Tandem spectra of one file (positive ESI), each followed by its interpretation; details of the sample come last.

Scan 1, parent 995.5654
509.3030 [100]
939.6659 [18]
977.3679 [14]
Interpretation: Tentative composition C58H86NaO8P2+. Another ion of the same compound would help confirm this. Estimated probability 0.68. Elutes at 640 s.

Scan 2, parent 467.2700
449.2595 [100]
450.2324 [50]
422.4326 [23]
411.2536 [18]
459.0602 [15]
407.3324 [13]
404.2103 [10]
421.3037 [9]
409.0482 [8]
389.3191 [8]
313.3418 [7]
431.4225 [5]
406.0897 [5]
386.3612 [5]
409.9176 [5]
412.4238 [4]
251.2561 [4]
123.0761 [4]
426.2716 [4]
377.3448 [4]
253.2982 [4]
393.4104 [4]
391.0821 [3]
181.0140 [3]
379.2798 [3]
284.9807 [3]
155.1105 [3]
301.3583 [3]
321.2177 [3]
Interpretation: Candidate ion formulas, none certain: C22H40N2NaO7+ (32% of fragment height). Neutral losses: H2O to 449.2595. Elutes at 645 s.

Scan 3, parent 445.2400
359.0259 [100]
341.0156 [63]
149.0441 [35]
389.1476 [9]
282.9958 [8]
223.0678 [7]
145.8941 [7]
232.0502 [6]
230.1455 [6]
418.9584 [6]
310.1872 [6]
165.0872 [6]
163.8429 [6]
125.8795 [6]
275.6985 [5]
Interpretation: Reads as siloxane background ion. Estimated probability 0.95. Elutes at 744 s.

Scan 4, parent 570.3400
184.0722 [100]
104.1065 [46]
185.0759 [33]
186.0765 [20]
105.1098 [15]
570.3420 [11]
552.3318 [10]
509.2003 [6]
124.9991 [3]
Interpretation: Tentatively the lipid LPC 22:6 (C30H50NO7P, [M+H]+). What was isolated is the M+2 isotope of that ion. Estimated probability 0.51. Elutes at 767 s.

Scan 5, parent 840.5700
655.6365 [100] (C45H83O2+ (CNO8P lost))
823.2010 [40]
824.2782 [13]
Interpretation: Tentative composition C46H83NO10P+. Elutes at 921 s.

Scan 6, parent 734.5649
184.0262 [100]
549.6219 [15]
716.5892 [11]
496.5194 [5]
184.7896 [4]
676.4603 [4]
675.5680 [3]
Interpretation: Tentative composition C40H81NO8P+. This scan alone may not settle the call. Much of the strong signal is not assigned to this ion. Elutes at 950 s.

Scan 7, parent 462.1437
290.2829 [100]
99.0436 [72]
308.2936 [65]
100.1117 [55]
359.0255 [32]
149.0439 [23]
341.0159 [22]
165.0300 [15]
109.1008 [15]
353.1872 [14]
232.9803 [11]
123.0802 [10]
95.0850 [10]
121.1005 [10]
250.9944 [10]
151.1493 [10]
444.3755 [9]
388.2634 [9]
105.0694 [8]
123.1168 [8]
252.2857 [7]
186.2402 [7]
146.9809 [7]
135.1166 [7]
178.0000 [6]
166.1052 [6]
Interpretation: Low-mass fragments fit 135.1166 C10H15+, 123.1168 C9H15+, 123.0802 C8H11O+, 121.1005 C9H13+, 109.1008 C8H13+, 105.0694 C8H9+, 100.1117 C6H14N+, 99.0436 C5H7O2+, 95.0850 C7H11+. Elutes at 1011 s.

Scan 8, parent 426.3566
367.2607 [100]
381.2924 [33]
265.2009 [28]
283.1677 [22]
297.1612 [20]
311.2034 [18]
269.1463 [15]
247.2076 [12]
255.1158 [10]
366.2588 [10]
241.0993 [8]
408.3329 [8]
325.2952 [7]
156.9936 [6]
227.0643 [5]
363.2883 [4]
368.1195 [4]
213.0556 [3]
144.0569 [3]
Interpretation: Tentative composition C25H48NO4+. This scan alone may not settle the call. Much of the strong signal is not assigned to this ion. Elutes at 1036 s.

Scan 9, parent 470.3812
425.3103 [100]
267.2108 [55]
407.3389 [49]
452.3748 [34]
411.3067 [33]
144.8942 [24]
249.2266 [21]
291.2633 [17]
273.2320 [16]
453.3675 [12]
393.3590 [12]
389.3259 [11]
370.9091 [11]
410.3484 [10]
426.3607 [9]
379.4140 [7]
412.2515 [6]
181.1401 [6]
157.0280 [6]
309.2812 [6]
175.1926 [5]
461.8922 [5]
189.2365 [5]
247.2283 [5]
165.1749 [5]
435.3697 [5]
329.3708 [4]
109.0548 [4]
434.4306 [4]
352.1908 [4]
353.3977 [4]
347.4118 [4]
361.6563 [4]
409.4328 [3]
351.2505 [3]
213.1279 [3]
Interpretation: Tentative composition C27H52NO5+. Elutes at 1096 s.

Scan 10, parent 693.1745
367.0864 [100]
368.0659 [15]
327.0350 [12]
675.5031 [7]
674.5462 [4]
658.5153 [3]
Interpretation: Candidate ion formulas, none certain: C28H38O18P+ (52% of fragment height). Elutes at 1111 s.

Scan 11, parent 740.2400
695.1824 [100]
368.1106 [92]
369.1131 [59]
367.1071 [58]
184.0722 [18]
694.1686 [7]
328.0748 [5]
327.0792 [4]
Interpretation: Candidate ion formulas, none certain: C39H38N3O12+ (80% of fragment height). Neutral losses: C2H7N to 695.1824. Elutes at 1111 s.

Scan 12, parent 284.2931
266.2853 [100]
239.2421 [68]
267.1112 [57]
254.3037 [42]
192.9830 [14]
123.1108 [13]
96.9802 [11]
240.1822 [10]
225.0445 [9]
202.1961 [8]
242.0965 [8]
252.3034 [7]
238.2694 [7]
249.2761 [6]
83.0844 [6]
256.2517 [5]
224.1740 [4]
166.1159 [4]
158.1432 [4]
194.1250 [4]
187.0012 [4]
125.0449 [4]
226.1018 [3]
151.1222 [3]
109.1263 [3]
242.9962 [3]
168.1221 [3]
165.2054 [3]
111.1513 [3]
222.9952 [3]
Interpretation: Tentative composition C18H38NO+. Much of the strong signal is not assigned to this ion. Elutes at 1118 s.

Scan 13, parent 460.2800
417.2353 [100] (C19H39NaO6P+ (C2H5N lost))
460.2774 [11] (C21H44NNaO6P+ precursor)
176.9912 [11] (C3H7NaO5P+)
399.2247 [4] (C19H37NaO5P+ (C2H7NO lost))
145.9969 [3]
195.0015 [3]
Interpretation: Tentatively the lipid LPE O-16:1 (C21H44NO6P, [M+Na]+). Estimated probability 0.54. Elutes at 1120 s.

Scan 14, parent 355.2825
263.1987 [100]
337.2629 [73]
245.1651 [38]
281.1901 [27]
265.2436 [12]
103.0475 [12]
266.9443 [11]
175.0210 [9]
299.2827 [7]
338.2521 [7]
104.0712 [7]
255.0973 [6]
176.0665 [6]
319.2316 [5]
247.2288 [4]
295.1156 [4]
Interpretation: Tentative composition C21H39O4+. Another ion of the same compound would help confirm this. Much of the strong signal is not assigned to this ion. Elutes at 1125 s.

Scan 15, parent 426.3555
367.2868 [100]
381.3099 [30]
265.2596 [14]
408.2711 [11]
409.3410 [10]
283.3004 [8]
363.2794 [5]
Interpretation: Tentative composition C25H48NO4+. Elutes at 1260 s.

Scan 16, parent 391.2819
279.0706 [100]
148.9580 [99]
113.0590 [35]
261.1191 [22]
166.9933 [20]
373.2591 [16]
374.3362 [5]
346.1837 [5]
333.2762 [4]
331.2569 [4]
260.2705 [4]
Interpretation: Tentative composition C24H39O4+. Much of the strong signal is not assigned to this ion. Elutes at 1355 s.

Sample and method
Source: Mus musculus
MS platform: LTQ Orbitrap Velos
Preparation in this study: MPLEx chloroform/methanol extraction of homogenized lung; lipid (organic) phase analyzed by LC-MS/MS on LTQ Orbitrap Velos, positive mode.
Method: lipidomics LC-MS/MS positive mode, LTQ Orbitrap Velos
Material: lung
Time: 7 days
Dataset: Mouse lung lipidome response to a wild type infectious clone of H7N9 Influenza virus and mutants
